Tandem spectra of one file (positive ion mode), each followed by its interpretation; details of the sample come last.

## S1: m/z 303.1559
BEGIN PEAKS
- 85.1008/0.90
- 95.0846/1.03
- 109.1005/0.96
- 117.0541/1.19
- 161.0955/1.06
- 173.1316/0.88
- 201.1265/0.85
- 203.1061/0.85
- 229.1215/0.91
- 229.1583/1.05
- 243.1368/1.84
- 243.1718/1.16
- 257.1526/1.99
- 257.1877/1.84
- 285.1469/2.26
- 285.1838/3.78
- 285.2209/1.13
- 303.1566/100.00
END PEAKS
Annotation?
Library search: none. No formula scored well. By mass alone: 173.1316 C13H17+, 117.0541 C5H9O3+, 109.1005 C8H13+, 95.0846 C7H11+, 85.1008 C6H13+. Retention 511 s.

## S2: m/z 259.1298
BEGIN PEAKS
- 125.0952/33.76 = C8H13O+
- 149.0950/35.45 = C10H13O+
- 157.0998/40.32 = C12H13+
- 171.1154/46.70 = C13H15+ loss of CH5NaO3
- 173.1317/39.19 = C13H17+ loss of CH3NaO3
- 185.1309/51.10 = C14H17+ loss of H3NaO3
- 199.1097/58.70 = C14H15O+ loss of H5NaO2
- 199.1471/80.52
- 203.1047/53.62 = C13H15O2+ loss of CH5NaO
- 213.1263/52.88
- 213.1620/55.52
- 217.1206/50.86 = C14H17O2+ loss of H3NaO
- 231.1333/60.72 = C13H20NaO2+ loss of CO
- 231.1716/40.05
- 241.1219/69.00
- 241.1577/100.00
- 241.1942/42.34
- 244.1210/36.28
END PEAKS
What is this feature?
Composition C14H20NaO3+; not identified further. This ion alone may not settle the call. Confidence 0.98. Retention 534 s.

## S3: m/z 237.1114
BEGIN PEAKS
- 111.0433/10.23 = C6H7O2+
- 137.0956/11.66 = C9H13O+
- 153.0537/21.78 = C8H9O3+ loss of C5H8O
- 153.0901/16.71 = C9H13O2+ loss of C4H4O2
- 177.1264/14.12
- 181.0486/32.38 = C9H9O4+ loss of C4H8
- 181.0855/14.25 = C10H13O3+ loss of C3H4O
- 181.1214/50.79 = C11H17O2+ loss of C2O2
- 191.1060/19.33 = C12H15O2+ loss of CH2O2
- 191.1420/17.77
- 205.1208/19.01
- 209.1159/100.00 = C12H17O3+ loss of CO
- 209.1504/11.73
- 219.0994/15.76 = C13H15O3+ loss of H2O
- 219.1367/28.35
- 219.1732/12.28
- 219.2092/13.74
- 237.1107/88.98 = C13H17O4+ (precursor)
END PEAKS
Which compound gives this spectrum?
Composition C13H17O4+; not identified further. A better scan would help confirm this. Confidence 0.97. Retention 546 s.
Possible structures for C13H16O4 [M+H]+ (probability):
- CC1(C)CC(=O)C2=C(C1)OC1OC(=O)CC21C: 0.10
- CC1(C)CC(=O)C2=C(C1)OC1(CCC(=O)O1)C2: 0.06
- not listed: 0.84

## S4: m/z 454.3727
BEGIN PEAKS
- 57.0694/11.40 = C4H9+
- 71.0850/18.53 = C5H11+
- 85.1005/28.69 = C6H13+
- 89.0591/100.00 = C4H9O2+
- 97.1006/5.58 = C7H13+
- 99.1162/6.08 = C7H15+
- 107.0695/8.62 = C4H11O3+
- 117.0903/5.03 = C6H13O2+
- 130.0855/5.16
- 133.0852/99.27 = C6H13O3+
- 151.0958/3.95
- 155.1789/7.35 = C11H23+
- 177.1113/28.93 = C8H17O4+
- 195.1221/6.95 = C8H19O5+
- 239.1477/7.48 = C10H23O6+
- 243.2305/5.80 = C15H31O2+
- 283.1737/21.33 = C12H27O7+
- 437.3465/3.96
END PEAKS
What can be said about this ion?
Tentatively CCCCCCCCCCCOCCOCCOCCOCCOCCOCCO or a related isomer (C23H48O7, [M+NH4]+). Confidence 0.65. Retention 583 s.
Possible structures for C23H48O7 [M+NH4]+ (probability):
- CCCCCCCCCCCOCCOCCOCCOCCOCCOCCO: 0.65
- not listed: 0.35

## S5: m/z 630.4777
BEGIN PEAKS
- 57.0693/7.98 = C4H9+
- 71.0848/14.92 = C5H11+
- 73.0641/5.55 = C4H9O+
- 85.1004/19.58 = C6H13+
- 87.0433/7.26 = C4H7O2+
- 89.0589/100.00 = C4H9O2+
- 90.0621/2.82
- 97.1003/4.11 = C7H13+
- 99.1160/4.13 = C7H15+
- 107.0693/6.73 = C4H11O3+
- 117.0900/8.95 = C6H13O2+
- 130.0853/4.79
- 131.0691/3.34
- 133.0849/79.88 = C6H13O3+
- 134.0884/2.78
- 155.1781/3.81
- 177.1109/21.88 = C8H17O4+
- 243.2300/3.42
END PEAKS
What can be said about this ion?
Tentatively CCCCCCCCCCCOCCOCCOCCOCCOCCOCCOCCOCCOCCOCCO or a related isomer (C31H64O11, [M+NH4]+). Class: Organooxygen compounds. Confidence 0.60. Retention 586 s.
Possible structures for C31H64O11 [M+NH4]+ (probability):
- CCCCCCCCCCCOCCOCCOCCOCCOCCOCCOCCOCCOCCOCCO: 0.60
- not listed: 0.40

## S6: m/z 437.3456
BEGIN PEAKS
- 57.0693/8.40 = C4H9+
- 71.0849/14.21 = C5H11+
- 73.0640/3.18
- 85.1004/19.60 = C6H13+
- 87.0431/2.47
- 89.0589/100.00 = C4H9O2+
- 97.1005/2.79
- 99.1160/2.14
- 107.0694/6.45 = C4H11O3+
- 117.0900/3.18
- 130.0854/5.54
- 133.0850/65.53 = C6H13O3+
- 151.0956/2.75
- 177.1109/11.79 = C8H17O4+
- 195.1215/2.50
- 239.1474/3.38
- 283.1732/3.47
END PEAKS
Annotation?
Tentatively CCCCCCCCCCCOCCOCCOCCOCCOCCOCCO or a related isomer (C23H48O7, [M+H]+). Class: Organooxygen compounds. Confidence 0.60. Retention 590 s.
Possible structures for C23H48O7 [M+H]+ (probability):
- CCCCCCCCCCCOCCOCCOCCOCCOCCOCCO: 0.60
- not listed: 0.40

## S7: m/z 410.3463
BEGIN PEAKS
- 57.0694/4.92 = C4H9+
- 71.0849/12.21 = C5H11+
- 85.1004/15.10 = C6H13+
- 89.0590/87.94
- 97.1003/2.42
- 99.1159/4.06 = C7H15+
- 107.0694/7.27 = C4H11O3+
- 130.0855/5.06
- 133.0851/100.00
- 151.0956/12.26 = C6H15O4+
- 155.1786/2.98
- 177.1111/19.43
- 195.1215/12.12 = C8H19O5+
- 239.1475/51.27 = C10H23O6+
- 243.2313/2.50
- 393.3201/4.45
END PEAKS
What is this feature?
Tentatively 2-[2-[2-[2-(2-undecoxyethoxy)ethoxy]ethoxy]ethoxy]ethanol, CCCCCCCCCCCOCCOCCOCCOCCOCCO or a related isomer (C21H44O6, [M+NH4]+). Class: Organooxygen compounds. Confidence 0.66. Retention 591 s.
Possible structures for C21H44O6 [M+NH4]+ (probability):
- 2-[2-[2-[2-(2-undecoxyethoxy)ethoxy]ethoxy]ethoxy]ethanol, CCCCCCCCCCCOCCOCCOCCOCCOCCO: 0.66
- CC(C)CCCCCCCCOCCOCCOCCOCCOCCO: 0.05
- not listed: 0.29

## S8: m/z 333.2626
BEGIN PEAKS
- 57.0695/9.30 = C4H9+
- 71.0849/17.66 = C5H11+
- 85.1005/18.36 = C6H13+
- 87.0434/4.26 = C4H7O2+
- 89.0590/21.13
- 103.0744/3.41
- 107.0695/12.47 = C4H11O3+
- 108.9771/3.69
- 117.0537/100.00 = C5H9O3+
- 119.0691/4.08 = C5H11O3+
- 122.9777/12.76
- 133.0850/5.77
- 151.0952/7.60 = C6H15O4+
- 161.0941/3.82
- 177.1263/3.78
- 255.1349/4.39
- 261.2197/9.45 = C18H29O+ loss of H8O4
- 315.1562/4.44
END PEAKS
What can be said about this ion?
Ion C18H37O5+, likely [M+H]+ of C18H36O5; structure open. Confidence 0.87. Retention 623 s.

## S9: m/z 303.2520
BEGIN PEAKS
- 57.0698/16.96 = C4H9+
- 71.0851/23.28 = C5H11+
- 85.1004/23.81 = C6H13+
- 86.0594/100.00
- 87.0434/63.46 = C4H7O2+
- 87.0629/30.78
- 99.0433/62.86 = C5H7O2+
- 109.1002/12.55 = C8H13+
- 111.9383/11.34
- 117.0535/49.97 = C5H9O3+
- 129.0961/10.23
- 149.0804/17.89 = C6H13O4+
- 179.1064/15.84
- 186.1330/12.11
- 191.1064/12.51
- 197.2083/16.37
- 274.7622/10.90
- 285.1472/30.75
END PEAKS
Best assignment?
Ion C17H35O4+, likely [M+H]+ of C17H34O4; structure open. A better scan would help confirm this. Confidence 0.91. Retention 631 s.

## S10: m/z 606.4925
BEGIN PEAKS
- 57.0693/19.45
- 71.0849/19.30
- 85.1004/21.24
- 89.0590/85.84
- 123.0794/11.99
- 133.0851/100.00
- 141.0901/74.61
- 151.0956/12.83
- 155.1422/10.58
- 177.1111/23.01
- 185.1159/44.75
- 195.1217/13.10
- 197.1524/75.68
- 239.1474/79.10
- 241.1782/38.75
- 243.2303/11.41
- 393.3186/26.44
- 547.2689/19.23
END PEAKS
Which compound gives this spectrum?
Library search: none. Formula candidates: C33H68NO8+, score 0.85. Top candidate: [M+NH4]+ of C33H64O8. If C33H68NO8+: main product ions: 393.3186 C21H45O6+, 243.2303 C15H31O2+, 241.1782 C14H25O3+, 239.1474 C10H23O6+, 197.1524 C12H21O2+, 195.1217 C8H19O5+, 185.1159 C10H17O3+, 155.1422 C10H19O+, 151.0956 C6H15O4+, 141.0901 C8H13O2+, 123.0794 C8H11O+, 85.1004 C6H13+, 71.0849 C5H11+, 57.0693 C4H9+. Retention 666 s.

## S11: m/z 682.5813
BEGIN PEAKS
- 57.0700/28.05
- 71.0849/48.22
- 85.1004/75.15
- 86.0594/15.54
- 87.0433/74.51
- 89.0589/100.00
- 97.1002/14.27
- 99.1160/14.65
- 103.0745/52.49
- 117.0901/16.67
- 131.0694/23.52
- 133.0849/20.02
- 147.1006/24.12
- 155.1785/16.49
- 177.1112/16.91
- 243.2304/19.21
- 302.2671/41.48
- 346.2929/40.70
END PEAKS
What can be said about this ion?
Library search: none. No formula scored well. By mass alone: 155.1785 C11H23+, 147.1006 C7H15O3+, 133.0849 C6H13O3+, 131.0694 C6H11O3+, 117.0901 C6H13O2+, 103.0745 C5H11O2+, 99.1160 C7H15+, 97.1002 C7H13+, 89.0589 C4H9O2+, 87.0433 C4H7O2+, 86.0594 C4H8NO+, 85.1004 C6H13+, 71.0849 C5H11+, 57.0700 C4H9+. Retention 766 s.

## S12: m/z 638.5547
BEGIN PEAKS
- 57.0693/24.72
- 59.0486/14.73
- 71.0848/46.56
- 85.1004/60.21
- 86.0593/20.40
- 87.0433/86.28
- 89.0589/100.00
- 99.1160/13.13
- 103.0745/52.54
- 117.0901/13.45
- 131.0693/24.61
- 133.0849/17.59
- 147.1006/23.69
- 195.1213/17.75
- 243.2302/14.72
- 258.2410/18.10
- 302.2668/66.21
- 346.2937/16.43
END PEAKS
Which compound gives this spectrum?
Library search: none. No formula scored well. By mass alone: 147.1006 C7H15O3+, 133.0849 C6H13O3+, 131.0693 C6H11O3+, 117.0901 C6H13O2+, 103.0745 C5H11O2+, 99.1160 C7H15+, 89.0589 C4H9O2+, 87.0433 C4H7O2+, 86.0593 C4H8NO+, 85.1004 C6H13+, 71.0848 C5H11+, 59.0486 C3H7O+, 57.0693 C4H9+. Retention 773 s.

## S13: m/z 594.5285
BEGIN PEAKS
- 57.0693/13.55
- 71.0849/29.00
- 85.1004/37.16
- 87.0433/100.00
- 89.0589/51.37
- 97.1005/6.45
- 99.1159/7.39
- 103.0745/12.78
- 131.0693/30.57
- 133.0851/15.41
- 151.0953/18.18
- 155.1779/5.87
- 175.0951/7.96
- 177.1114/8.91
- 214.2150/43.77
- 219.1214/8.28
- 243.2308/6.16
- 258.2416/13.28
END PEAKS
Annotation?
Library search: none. No formula scored well. By mass alone: 155.1779 C11H23+, 151.0953 C6H15O4+, 133.0851 C6H13O3+, 131.0693 C6H11O3+, 103.0745 C5H11O2+, 99.1159 C7H15+, 97.1005 C7H13+, 89.0589 C4H9O2+, 87.0433 C4H7O2+, 85.1004 C6H13+, 71.0849 C5H11+, 57.0693 C4H9+. Retention 778 s.

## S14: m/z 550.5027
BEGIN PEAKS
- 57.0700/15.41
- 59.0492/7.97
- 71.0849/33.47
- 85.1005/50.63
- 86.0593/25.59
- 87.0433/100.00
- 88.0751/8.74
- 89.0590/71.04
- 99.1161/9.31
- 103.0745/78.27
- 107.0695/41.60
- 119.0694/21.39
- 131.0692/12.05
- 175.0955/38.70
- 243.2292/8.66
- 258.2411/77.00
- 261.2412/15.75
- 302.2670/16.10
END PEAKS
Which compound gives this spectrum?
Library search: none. No formula scored well. By mass alone: 131.0692 C6H11O3+, 119.0694 C5H11O3+, 107.0695 C4H11O3+, 103.0745 C5H11O2+, 99.1161 C7H15+, 89.0590 C4H9O2+, 88.0751 C4H10NO+, 87.0433 C4H7O2+, 86.0593 C4H8NO+, 85.1005 C6H13+, 71.0849 C5H11+, 59.0492 C3H7O+. Retention 792 s.

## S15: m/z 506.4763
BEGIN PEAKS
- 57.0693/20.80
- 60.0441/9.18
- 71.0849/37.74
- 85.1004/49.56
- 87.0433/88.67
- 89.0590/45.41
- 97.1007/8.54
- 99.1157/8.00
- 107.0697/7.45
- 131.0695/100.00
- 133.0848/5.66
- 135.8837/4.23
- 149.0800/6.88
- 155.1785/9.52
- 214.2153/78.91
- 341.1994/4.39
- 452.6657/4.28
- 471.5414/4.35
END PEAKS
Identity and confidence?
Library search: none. No formula scored well. By mass alone: 155.1785 C11H23+, 149.0800 C6H13O4+, 133.0848 C6H13O3+, 131.0695 C6H11O3+, 107.0697 C4H11O3+, 99.1157 C7H15+, 97.1007 C7H13+, 89.0590 C4H9O2+, 87.0433 C4H7O2+, 85.1004 C6H13+, 71.0849 C5H11+, 60.0441 C2H6NO+, 57.0693 C4H9+. Retention 801 s.

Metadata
Source given for the study: environmental samples
Mass spectrometer: LTQ Orbitrap Elite
Study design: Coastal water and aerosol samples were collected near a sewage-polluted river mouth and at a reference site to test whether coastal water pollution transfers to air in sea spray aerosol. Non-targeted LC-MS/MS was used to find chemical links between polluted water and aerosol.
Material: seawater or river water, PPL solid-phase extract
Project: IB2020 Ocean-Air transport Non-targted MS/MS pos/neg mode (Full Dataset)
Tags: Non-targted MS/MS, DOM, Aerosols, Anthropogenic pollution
